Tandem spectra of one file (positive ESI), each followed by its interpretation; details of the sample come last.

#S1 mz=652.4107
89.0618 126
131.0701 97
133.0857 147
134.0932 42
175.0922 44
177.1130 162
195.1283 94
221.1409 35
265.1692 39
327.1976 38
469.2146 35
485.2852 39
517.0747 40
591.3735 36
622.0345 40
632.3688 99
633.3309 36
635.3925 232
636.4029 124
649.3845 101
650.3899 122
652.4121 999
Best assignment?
Best ion formula, uncertain: C28H62NO15+. Elutes at 186 s.

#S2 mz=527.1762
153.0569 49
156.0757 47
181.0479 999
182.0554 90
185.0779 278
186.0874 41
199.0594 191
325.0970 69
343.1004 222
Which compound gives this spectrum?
C24H31O13+; most likely C24H30O13 as [M+H]+. No structure assigned. A better scan would help confirm this. Elutes at 207 s.
Assigned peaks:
  m/z 181.0479 C9H9O4+
  m/z 199.0594 C9H11O5+
  m/z 343.1004 C15H19O9+
Candidates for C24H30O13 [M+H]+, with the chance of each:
  COc1cc(C(=O)OCC2OC(Oc3cc(OC)c(OC)c(OC)c3)C(O)C(O)C2O)cc(OC)c1O, p=0.16
  not listed, p=0.84

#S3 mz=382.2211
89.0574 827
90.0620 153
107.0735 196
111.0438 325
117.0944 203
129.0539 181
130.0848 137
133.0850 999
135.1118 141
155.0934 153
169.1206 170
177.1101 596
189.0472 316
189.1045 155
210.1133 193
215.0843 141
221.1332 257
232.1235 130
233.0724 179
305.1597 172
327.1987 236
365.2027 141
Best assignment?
Best ion formula, uncertain: C20H32NO6+. Some main peaks are unassigned, so the spectrum may be mixed. Elutes at 198 s.

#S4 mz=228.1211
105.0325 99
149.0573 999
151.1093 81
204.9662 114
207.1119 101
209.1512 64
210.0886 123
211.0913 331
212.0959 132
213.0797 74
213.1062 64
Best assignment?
Best ion formula, uncertain: C11H18NO4+. A better scan would help confirm this. Some main peaks are unassigned, so the spectrum may be mixed. Elutes at 206 s.

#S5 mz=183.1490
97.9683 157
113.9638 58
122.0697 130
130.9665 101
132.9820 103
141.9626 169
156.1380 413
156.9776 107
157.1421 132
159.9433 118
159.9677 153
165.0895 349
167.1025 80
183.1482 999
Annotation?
The ion is C10H19N2O+. A better scan would help confirm this. Elutes at 202 s.

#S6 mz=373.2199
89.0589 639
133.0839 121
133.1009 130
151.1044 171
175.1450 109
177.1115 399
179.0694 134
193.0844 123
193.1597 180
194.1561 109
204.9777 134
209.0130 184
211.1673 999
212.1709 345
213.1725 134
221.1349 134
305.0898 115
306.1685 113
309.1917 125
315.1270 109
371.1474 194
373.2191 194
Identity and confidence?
C19H33O7+; most likely C19H32O7 as [M+H]+. No structure assigned. A better scan would help confirm this. Elutes at 197 s.
Assigned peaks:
  m/z 89.0589 C4H9O2+
  m/z 133.1009 C10H13+
  m/z 177.1115 C8H17O4+
  m/z 179.0694 C10H11O3+
  m/z 193.0844 C11H13O3+
  m/z 193.1597 C13H21O+
  m/z 211.1673 C13H23O2+
  m/z 309.1917 C14H29O7+ loss of C5H4

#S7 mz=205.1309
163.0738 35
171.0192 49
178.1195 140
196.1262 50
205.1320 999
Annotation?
Best ion formula, uncertain: C10H18N2NaO+. A better scan would help confirm this. Elutes at 203 s.
Assigned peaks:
  m/z 178.1195 C9H17NNaO+ loss of HCN
  m/z 205.1320 precursor

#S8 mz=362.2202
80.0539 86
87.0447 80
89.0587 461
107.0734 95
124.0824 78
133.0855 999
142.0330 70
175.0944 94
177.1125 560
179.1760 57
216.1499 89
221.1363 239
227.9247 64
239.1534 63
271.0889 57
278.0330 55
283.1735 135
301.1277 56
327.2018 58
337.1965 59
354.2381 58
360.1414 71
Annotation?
Low-mass fragments fit 89.0587 C4H9O2+, 87.0447 C4H7O2+. Possible markers: 89.0587 (polyethylene glycol unit). Elutes at 199 s.

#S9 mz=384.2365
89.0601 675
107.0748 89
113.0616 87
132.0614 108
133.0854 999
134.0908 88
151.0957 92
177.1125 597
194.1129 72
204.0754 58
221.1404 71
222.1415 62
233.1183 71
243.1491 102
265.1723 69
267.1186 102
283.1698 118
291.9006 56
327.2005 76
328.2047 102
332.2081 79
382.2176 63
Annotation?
Best ion formula, uncertain: C20H34NO6+. A better scan would help confirm this. Elutes at 202 s.
Assigned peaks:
  m/z 89.0601 C4H9O2+
  m/z 133.0854 C6H13O3+
  m/z 151.0957 C6H15O4+
  m/z 177.1125 C8H17O4+
  m/z 283.1698 C19H23O2+
  m/z 332.2081 C16H30NO6+ loss of C4H4

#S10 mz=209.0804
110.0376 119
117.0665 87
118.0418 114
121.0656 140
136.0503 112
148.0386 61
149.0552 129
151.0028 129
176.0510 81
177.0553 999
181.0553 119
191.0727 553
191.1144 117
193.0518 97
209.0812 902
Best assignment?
C11H13O4+; most likely C11H12O4 as [M+H]+. No structure assigned. Elutes at 195 s.
Assigned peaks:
  m/z 118.0418 C8H6O+•
  m/z 121.0656 C8H9O+ loss of C3H4O3
  m/z 136.0503 C8H8O2+•
  m/z 177.0553 C10H9O3+ loss of CH4O
  m/z 209.0812 precursor
Candidates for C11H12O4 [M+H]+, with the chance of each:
  Sinapaldehyde, COc1cc(C=CC=O)cc(OC)c1O, p=0.29
  COC(=O)C1=CC2OC1(C)C1(CC1)C2=O, p=0.03
  not listed, p=0.68

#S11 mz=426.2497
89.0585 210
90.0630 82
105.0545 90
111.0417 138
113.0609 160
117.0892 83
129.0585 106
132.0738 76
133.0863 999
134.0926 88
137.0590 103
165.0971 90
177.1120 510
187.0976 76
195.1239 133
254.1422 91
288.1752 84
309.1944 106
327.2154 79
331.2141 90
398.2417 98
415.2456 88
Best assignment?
Low-mass fragments fit 133.0863 C6H13O3+, 105.0545 C4H9O3+, 89.0585 C4H9O2+. Possible markers: 133.0863 (polyethylene glycol unit), 89.0585 (polyethylene glycol unit). Elutes at 204 s.

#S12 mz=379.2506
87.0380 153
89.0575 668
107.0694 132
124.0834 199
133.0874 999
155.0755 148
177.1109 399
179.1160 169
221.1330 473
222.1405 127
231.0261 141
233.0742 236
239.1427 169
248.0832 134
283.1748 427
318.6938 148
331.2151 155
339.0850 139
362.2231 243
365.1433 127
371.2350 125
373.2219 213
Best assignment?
Precursor loses NH3 to 362.2231. Low-mass fragments fit 107.0694 C4H11O3+. Elutes at 199 s.

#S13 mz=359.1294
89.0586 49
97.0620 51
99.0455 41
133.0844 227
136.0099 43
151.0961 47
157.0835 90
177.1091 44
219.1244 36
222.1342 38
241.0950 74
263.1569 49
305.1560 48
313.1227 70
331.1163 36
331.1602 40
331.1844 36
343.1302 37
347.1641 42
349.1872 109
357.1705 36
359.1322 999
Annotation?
Best ion formula, uncertain: C14H24NaO9+. This ion alone may not settle the call. Elutes at 190 s.

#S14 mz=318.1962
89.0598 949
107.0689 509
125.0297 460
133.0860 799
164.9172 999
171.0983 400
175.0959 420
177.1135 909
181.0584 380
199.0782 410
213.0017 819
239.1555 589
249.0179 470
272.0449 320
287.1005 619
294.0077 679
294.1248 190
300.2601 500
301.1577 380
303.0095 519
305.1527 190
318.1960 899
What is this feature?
Low-mass fragments fit 107.0689 C4H11O3+, 89.0598 C4H9O2+. Possible markers: 89.0598 (polyethylene glycol unit). Elutes at 186 s.

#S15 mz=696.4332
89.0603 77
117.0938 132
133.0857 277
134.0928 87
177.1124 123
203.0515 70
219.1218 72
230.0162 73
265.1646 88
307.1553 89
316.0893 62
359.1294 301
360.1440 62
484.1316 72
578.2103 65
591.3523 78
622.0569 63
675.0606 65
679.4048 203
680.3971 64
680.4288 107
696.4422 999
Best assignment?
Precursor loses NH3 to 679.4048. Low-mass fragments fit 89.0603 C4H9O2+. Possible markers: 89.0603 (polyethylene glycol unit). Elutes at 192 s.

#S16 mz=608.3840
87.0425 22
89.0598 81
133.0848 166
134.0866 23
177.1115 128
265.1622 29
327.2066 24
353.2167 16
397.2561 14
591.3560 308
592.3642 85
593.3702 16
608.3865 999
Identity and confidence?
[M+NH4]+ of C26H54O14, probably HO-PEG13-OH, OCCOCCOCCOCCOCCOCCOCCOCCOCCOCCOCCOCCOCCO. Elutes at 187 s.
Assigned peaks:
  m/z 89.0598 C4H9O2+ from *CCOCCO
  m/z 133.0848 C6H13O3+ from *CCOCCOCCO
  m/z 177.1115 C8H17O4+ from *CCOCCOCCOCCO
  m/z 265.1622 C12H25O6+ from *CCOCCOCCOCCOCCOCCO
  m/z 591.3560 C26H55O14+ loss of NH3
  m/z 608.3865 precursor
Candidates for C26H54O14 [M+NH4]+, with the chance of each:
  HO-PEG13-OH, OCCOCCOCCOCCOCCOCCOCCOCCOCCOCCOCCOCCOCCO, p=0.83
  not listed, p=0.17

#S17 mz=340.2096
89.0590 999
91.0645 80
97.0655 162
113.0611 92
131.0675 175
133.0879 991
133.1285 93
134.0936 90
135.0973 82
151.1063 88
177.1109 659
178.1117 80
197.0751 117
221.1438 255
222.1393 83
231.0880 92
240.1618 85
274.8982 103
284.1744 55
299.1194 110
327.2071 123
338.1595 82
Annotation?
Best ion formula, uncertain: C16H31NNaO5+. This ion alone may not settle the call. Elutes at 195 s.
Assigned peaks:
  m/z 89.0590 C4H9O2+
  m/z 97.0655 C6H9O+
  m/z 133.0879 C9H11N+•
  m/z 177.1109 C8H17O4+

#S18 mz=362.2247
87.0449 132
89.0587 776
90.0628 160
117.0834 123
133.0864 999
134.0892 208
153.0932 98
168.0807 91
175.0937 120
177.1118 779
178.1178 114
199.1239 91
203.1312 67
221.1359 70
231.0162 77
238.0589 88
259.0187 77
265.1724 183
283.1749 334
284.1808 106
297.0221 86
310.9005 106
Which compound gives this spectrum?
Low-mass fragments fit 89.0587 C4H9O2+, 87.0449 C4H7O2+. Possible markers: 89.0587 (polyethylene glycol unit). Elutes at 199 s.

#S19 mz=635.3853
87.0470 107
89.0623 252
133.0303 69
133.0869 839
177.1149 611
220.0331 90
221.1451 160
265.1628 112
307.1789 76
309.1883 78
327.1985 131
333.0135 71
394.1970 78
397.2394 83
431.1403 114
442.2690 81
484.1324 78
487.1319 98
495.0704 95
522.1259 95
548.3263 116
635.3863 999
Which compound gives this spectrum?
Best ion formula, uncertain: C28H59O15+. A better scan would help confirm this. Elutes at 192 s.

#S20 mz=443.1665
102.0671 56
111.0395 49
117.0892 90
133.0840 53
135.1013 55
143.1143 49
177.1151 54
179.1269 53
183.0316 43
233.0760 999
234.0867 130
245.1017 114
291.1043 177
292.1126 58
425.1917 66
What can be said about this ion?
Best ion formula, uncertain: C22H28NaO8+. Elutes at 206 s.
Assigned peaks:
  m/z 135.1013 C6H15O3+
  m/z 179.1269 C8H19O4+
  m/z 233.0760 C11H14NaO4+
  m/z 245.1017 C11H17O6+
  m/z 291.1043 C10H20NaO8+

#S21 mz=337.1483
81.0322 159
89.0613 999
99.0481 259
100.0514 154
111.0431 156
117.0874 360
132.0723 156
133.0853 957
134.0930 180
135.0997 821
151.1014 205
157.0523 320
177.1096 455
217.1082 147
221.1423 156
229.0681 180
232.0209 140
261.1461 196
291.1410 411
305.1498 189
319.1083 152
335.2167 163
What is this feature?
The ion is C14H25O9+. A better scan would help confirm this. Some main peaks are unassigned, so the spectrum may be mixed. Elutes at 190 s.

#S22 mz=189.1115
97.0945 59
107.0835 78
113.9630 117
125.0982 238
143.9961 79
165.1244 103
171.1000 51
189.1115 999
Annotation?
C9H17O4+; most likely C9H16O4 as [M+H]+. No structure assigned. Elutes at 196 s.

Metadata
Source: Homo sapiens
Mass spectrometer: maXis
Preparation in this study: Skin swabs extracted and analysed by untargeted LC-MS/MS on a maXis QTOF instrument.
Material: skin swab
Clinical group: psoriasis
Dataset: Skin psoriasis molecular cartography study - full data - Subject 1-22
Keywords: Skin, Psoriasis
Repository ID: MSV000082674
